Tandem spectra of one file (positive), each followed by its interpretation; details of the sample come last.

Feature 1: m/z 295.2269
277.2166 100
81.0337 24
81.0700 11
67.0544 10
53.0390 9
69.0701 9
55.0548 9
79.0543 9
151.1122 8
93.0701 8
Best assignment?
Tentatively the lipid FA 18:3;O (C18H30O3, [M+H]+). (p = 0.53). Eluted at 18.4 min.
Assigned peaks: 53.0390 C4H5+; 55.0548 C4H7+; 67.0544 C5H7+; 69.0701 C5H9+; 79.0543 C6H7+; 81.0337 C5H5O+; 81.0700 C6H9+; 93.0701 C7H9+; 151.1122 C10H15O+ (loss of C8H16O2); 277.2166 C18H29O2+ (loss of H2O)

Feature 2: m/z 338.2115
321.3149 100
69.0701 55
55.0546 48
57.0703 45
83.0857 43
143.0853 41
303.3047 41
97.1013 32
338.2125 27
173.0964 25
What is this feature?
Small ions: 143.0853 C11H11+, 97.1013 C7H13+, 83.0857 C6H11+, 69.0701 C5H9+, 57.0703 C4H9+, 55.0546 C4H7+. Eluted at 18.5 min.

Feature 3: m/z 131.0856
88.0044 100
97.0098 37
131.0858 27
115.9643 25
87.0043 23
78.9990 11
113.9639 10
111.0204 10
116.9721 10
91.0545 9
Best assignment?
Ion formula probably C10H11+. Some main peaks are unassigned, so the spectrum may be mixed. Eluted at 18.5 min.

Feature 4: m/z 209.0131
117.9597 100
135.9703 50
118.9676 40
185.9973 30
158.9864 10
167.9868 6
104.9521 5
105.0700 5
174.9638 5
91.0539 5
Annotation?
Likely inorganic or metal-containing ion. (p = 0.80). Eluted at 18.5 min.

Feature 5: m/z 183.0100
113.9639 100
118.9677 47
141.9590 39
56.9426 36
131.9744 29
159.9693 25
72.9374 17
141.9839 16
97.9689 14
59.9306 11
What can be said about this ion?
Likely inorganic or metal-containing ion. (p = 0.80). Eluted at 18.5 min.

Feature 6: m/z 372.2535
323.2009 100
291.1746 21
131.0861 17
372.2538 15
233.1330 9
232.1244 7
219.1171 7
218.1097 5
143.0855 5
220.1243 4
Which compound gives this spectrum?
Ion C23H34NO3+, likely [M+NH4]+ of C23H30O3; structure open. (p = 0.77). Eluted at 18.6 min.
Assigned peaks: 131.0861 C10H11+; 143.0855 C11H11+; 291.1746 C21H23O+ (loss of C2H11NO2); 323.2009 C22H27O2+ (loss of CH7NO); 372.2538 precursor

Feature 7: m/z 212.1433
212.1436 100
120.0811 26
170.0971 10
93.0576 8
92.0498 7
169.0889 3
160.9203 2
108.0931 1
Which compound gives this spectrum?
[M+H]+ of C15H17N; best candidate, uncertain: N-phenyl-4-propan-2-ylaniline, CC(C)c1ccc(Nc2ccccc2)cc1. (p = 0.67). Eluted at 18.6 min.
Assigned peaks: 92.0498 C6H6N+ (loss of C9H12); 93.0576 C6H7N+•; 120.0811 C8H10N+ (loss of C7H8); 169.0889 C12H11N+•; 170.0971 C12H12N+ (loss of C3H6); 212.1436 precursor
Chance of each structure for C15H17N [M+H]+: N-phenyl-4-propan-2-ylaniline, CC(C)c1ccc(Nc2ccccc2)cc1 (0.67); other (0.33)

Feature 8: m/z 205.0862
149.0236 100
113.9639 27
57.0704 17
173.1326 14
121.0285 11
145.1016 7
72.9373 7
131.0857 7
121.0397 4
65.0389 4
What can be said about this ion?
Likely Monobutyl phthalate, CCCCOC(=O)c1ccccc1C(=O)O (C12H14O4, [M+H-H2O]+). (p = 0.71). Eluted at 18.7 min.
Assigned peaks: 57.0704 C4H9+ (loss of C8H4O3); 121.0285 C7H5O2+ (loss of C5H8O); 131.0857 C10H11+ (loss of C2H2O3); 149.0236 C8H5O3+ (loss of C4H8)
Chance of each structure for C12H14O4 [M+H-H2O]+: Monobutyl phthalate, CCCCOC(=O)c1ccccc1C(=O)O (0.71); other (0.29)

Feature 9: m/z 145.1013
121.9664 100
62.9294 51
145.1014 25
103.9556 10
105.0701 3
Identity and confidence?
Ion formula C11H13+; adduct and structure open. May be an in-source fragment. Some main peaks are unassigned, so the spectrum may be mixed. Eluted at 18.7 min.

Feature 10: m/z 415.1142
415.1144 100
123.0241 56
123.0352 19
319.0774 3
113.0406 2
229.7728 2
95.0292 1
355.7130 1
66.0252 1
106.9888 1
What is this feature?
Ion C26H17F2O3+, likely [M+H]+ of C26H16F2O3; structure open. (p = 0.81). Eluted at 18.8 min.
Assigned peaks: 319.0774 C20H12FO3+ (loss of C6H5F); 415.1144 precursor
Chance of each structure for C26H16F2O3 [M+H]+: O=C(c1ccc(F)cc1)c1ccc(Oc2ccc(C(=O)c3ccc(F)cc3)cc2)cc1 (0.49); O=C(c1ccc(Oc2ccc(C(=O)c3cccc(F)c3)cc2)cc1)c1cccc(F)c1 (0.05); other (0.46)

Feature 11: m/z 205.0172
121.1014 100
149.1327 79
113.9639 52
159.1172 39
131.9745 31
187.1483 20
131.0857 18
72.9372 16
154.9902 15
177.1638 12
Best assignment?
Likely inorganic or metal-containing ion. A better scan would help confirm this. (p = 0.78). Eluted at 18.8 min.

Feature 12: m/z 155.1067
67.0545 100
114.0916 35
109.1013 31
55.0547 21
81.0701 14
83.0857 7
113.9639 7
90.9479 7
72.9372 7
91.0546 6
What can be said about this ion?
Ion C9H15O2+, likely [M+H]+ of C9H14O2; structure open. (p = 0.83). Eluted at 18.9 min.
Assigned peaks: 55.0547 C4H7+ (loss of C5H8O2); 67.0545 C5H7+ (loss of C4H8O2); 81.0701 C6H9+ (loss of C3H6O2); 83.0857 C6H11+ (loss of C3H4O2); 91.0546 C7H7+ (loss of C2H8O2); 109.1013 C8H13+ (loss of CH2O2)

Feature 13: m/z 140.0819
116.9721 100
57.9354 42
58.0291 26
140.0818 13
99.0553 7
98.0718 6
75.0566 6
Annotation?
Ion C6H10N3O+, likely [M+H]+ of C6H9N3O; structure open. Some main peaks are unassigned, so the spectrum may be mixed. Eluted at 19.0 min.

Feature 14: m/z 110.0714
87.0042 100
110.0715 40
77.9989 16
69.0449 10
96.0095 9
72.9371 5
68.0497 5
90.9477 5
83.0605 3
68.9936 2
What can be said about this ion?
Ion C5H8N3+, likely [M+H]+ of C5H7N3; structure open. Some main peaks are unassigned, so the spectrum may be mixed. Eluted at 19.1 min.

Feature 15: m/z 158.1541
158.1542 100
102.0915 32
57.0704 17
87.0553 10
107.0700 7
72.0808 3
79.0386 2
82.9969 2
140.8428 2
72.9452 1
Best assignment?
Ion C9H20NO+, likely [M+H]+ of C9H19NO; structure open. A better scan would help confirm this. (p = 0.86). Eluted at 19.2 min.
Assigned peaks: 57.0704 C4H9+ (loss of C5H11NO); 72.0808 C4H10N+ (loss of C5H10O); 102.0915 C5H12NO+ (loss of C4H8); 158.1542 precursor
Chance of each structure for C9H19NO [M+H]+: N,N-dibutylformamide, CCCCN(C=O)CCCC (0.31); N-tert-butyl-2,2-dimethylpropanamide, CC(C)(C)NC(=O)C(C)(C)C (0.05); other (0.64)

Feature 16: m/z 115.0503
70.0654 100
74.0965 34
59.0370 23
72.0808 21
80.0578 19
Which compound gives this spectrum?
Ion formula C4H7N2O2+; adduct and structure open. Eluted at 19.2 min.

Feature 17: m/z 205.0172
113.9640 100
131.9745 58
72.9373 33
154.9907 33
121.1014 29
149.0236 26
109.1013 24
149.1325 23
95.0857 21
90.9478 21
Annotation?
Likely inorganic or metal-containing ion. (p = 0.80). Eluted at 19.3 min.

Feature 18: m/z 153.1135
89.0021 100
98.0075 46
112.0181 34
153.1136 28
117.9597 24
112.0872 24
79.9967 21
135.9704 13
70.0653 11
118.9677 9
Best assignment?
Ion formula probably C7H13N4+. Some main peaks are unassigned, so the spectrum may be mixed. Eluted at 19.3 min.

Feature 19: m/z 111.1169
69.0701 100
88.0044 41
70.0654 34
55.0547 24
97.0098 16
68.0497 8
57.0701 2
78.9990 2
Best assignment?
Losses from the precursor: C3H6 to 69.0701, C4H8 to 55.0547. Small ions: 69.0701 C5H9+, 55.0547 C4H7+. Eluted at 19.3 min.

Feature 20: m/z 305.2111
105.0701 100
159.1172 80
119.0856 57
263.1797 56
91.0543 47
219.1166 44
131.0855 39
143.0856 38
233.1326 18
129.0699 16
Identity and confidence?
Tentatively oxandrolone m3, CC1(CO)CCC2=C1CCC1C2CCC2CC(=O)OCC21C or a related isomer (C19H28O3, [M+H]+). (p = 0.61). Eluted at 19.4 min.
Assigned peaks: 91.0543 C7H7+; 105.0701 C8H9+; 119.0856 C9H11+ (loss of C10H18O3); 129.0699 C10H9+ (loss of C9H20O3); 131.0855 C10H11+ (loss of C9H18O3); 143.0856 C11H11+ (loss of C8H18O3); 159.1172 C12H15+ (loss of C7H14O3)
Chance of each structure: oxandrolone m3, CC1(CO)CCC2=C1CCC1C2CCC2CC(=O)OCC21C as [M+H]+ (0.41); Monacolin L, CC1C=C2C=CC(C)C(CCC3CC(O)CC(=O)O3)C2CC1 as [M+H]+ (0.20); CC1C=CC2=CCCC(C)C2C1CCC1CC(O)CC(=O)O1 as [M+H]+ (0.04); monacolin L acid, CC1C=C2C=CC(C)C(CCC(O)CC(O)CC(=O)O)C2CC1 as [M+H-H2O]+ (0.04); other (0.31)

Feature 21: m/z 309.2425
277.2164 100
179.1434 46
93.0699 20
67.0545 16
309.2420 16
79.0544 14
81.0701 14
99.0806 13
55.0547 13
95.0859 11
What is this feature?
Tentatively the lipid FA 18:3;O methyl ester (C19H32O3, [M+H]+). (p = 0.70). Eluted at 19.4 min.
Assigned peaks: 55.0547 C4H7+; 67.0545 C5H7+; 79.0544 C6H7+; 81.0701 C6H9+; 93.0699 C7H9+; 95.0859 C7H11+; 99.0806 C6H11O+; 179.1434 C12H19O+ (loss of C7H14O2); 277.2164 C18H29O2+ (loss of CH4O); 309.2420 precursor

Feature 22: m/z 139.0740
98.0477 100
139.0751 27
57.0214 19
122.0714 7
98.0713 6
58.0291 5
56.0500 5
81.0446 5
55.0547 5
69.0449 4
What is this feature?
Small ions: 122.0714 C6H8N3+, 98.0713 C4H8N3+. Eluted at 19.4 min.

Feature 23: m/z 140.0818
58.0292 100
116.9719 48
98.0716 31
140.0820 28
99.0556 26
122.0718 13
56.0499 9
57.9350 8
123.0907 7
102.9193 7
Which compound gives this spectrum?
Ion C6H10N3O+, likely [M+H]+ of C6H9N3O; structure open. (p = 0.87). Eluted at 19.5 min.
Assigned peaks: 56.0499 C3H6N+ (loss of C3H4N2O); 58.0292 C2H4NO+ (loss of C4H6N2); 98.0716 C4H8N3+ (loss of C2H2O); 99.0556 C4H7N2O+ (loss of C2H3N); 122.0718 C6H8N3+ (loss of H2O); 140.0820 precursor
Chance of each structure for C6H9N3O [M+H]+: 2-methoxy-4,6-dimethyl-1,3,5-triazine, COc1nc(C)nc(C)n1 (0.15); other (0.85)

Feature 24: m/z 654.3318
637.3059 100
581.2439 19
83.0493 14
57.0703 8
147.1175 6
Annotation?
[M+NH4]+ of C33H50O8P2; best candidate, uncertain: CC(C)(C)c1ccc(OP2(=O)OCC3(CO2)COP(=O)(Oc2ccc(C(C)(C)C)cc2C(C)(C)C)OC3)c(C(C)(C)C)c1. A better scan would help confirm this. (p = 0.57). Eluted at 19.5 min.
Assigned peaks: 57.0703 C4H9+; 83.0493 C5H7O+; 147.1175 C11H15+; 581.2439 C29H43O8P2+ (loss of C4H11N); 637.3059 C33H51O8P2+ (loss of NH3)
Chance of each structure for C33H50O8P2 [M+NH4]+: CC(C)(C)c1ccc(OP2(=O)OCC3(CO2)COP(=O)(Oc2ccc(C(C)(C)C)cc2C(C)(C)C)OC3)c(C(C)(C)C)c1 (0.57); other (0.43)

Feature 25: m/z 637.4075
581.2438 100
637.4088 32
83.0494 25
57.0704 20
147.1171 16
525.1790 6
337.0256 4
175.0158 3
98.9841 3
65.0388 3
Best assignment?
Small ions: 147.1171 C11H15+, 83.0494 C5H7O+, 57.0704 C4H9+. Eluted at 19.5 min.

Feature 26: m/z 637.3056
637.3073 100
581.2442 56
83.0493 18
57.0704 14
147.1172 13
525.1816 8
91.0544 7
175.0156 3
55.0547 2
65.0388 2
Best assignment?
Ion formula probably C33H51O8P2+. This ion alone may not settle the call. (p = 0.70). Eluted at 19.5 min.
Assigned peaks: 57.0704 C4H9+; 83.0493 C5H7O+; 91.0544 C7H7+; 147.1172 C11H15+; 175.0156 C6H8O4P+; 525.1816 C25H35O8P2+ (loss of C8H16); 581.2442 C29H43O8P2+ (loss of C4H8); 637.3073 precursor

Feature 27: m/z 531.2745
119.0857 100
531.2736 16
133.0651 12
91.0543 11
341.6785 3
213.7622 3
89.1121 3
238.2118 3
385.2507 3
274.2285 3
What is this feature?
Ion formula probably C33H39O6+. This ion alone may not settle the call. (p = 0.84). Eluted at 19.6 min.
Assigned peaks: 91.0543 C7H7+; 119.0857 C9H11+; 133.0651 C9H9O+; 531.2736 precursor

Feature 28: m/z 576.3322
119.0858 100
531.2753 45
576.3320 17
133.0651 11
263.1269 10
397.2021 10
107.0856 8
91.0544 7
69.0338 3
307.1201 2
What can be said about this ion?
Ion formula probably C35H46NO6+. A better scan would help confirm this. (p = 0.88). Eluted at 19.6 min.
Assigned peaks: 91.0544 C7H7+; 107.0856 C8H11+; 119.0858 C9H11+; 133.0651 C9H9O+; 397.2021 C24H29O5+ (loss of C11H17NO); 531.2753 C33H39O6+ (loss of C2H7N); 576.3320 precursor

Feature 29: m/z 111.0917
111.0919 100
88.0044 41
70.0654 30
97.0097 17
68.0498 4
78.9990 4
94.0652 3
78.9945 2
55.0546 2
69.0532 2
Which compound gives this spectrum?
Ion formula C6H11N2+; adduct and structure open. Eluted at 19.6 min.

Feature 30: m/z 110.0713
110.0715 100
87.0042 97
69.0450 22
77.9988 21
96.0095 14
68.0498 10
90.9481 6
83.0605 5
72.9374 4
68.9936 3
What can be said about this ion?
Ion C5H8N3+, likely [M+H]+ of C5H7N3; structure open. Eluted at 19.7 min.

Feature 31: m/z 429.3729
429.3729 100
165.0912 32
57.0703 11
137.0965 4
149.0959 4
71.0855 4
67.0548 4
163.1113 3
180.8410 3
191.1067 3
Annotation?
Ion formula probably C29H49O2+. This spectrum alone may not be enough to confirm it. (p = 0.71). Eluted at 19.7 min.
Assigned peaks: 57.0703 C4H9+; 67.0548 C5H7+; 71.0855 C5H11+; 137.0965 C9H13O+; 149.0959 C10H13O+; 163.1113 C11H15O+; 165.0912 C10H13O2+; 191.1067 C12H15O2+; 429.3729 precursor
Chance of each structure for C29H48O2 [M+H]+: Cc1c(C)c2c(c(C)c1O)CCC(C)(C=CCC(C)CCCC(C)CCCC(C)C)O2 (0.23); Cc1c(C)c2c(c(C)c1O)CCC(C)(CCCC(C)CCCC(C)CCC1CC1C)O2 (0.03); other (0.74)

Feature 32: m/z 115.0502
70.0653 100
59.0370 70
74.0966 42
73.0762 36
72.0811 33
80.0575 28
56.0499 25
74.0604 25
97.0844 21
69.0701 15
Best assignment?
Ion formula probably C4H7N2O2+. Eluted at 19.7 min.

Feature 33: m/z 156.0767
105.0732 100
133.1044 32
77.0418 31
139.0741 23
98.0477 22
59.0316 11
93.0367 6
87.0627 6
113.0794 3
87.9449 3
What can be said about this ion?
Ion formula probably C6H10N3O2+. A better scan would help confirm this. Some main peaks are unassigned, so the spectrum may be mixed. Eluted at 20.0 min.

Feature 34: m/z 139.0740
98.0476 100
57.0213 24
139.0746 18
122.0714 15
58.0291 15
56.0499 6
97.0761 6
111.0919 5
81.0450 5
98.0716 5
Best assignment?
Small ions: 122.0714 C6H8N3+, 98.0716 C4H8N3+, 97.0761 C5H9N2+, 81.0450 C4H5N2+. Eluted at 20.0 min.

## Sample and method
Mass spectrometer: Thermo Q-Exactive Focus
Study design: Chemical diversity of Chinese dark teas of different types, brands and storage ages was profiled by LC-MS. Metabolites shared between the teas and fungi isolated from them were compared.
Sample: run type: pooled QC
Study: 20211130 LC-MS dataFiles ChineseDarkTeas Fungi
Keywords: Chinese dark teas, fungi
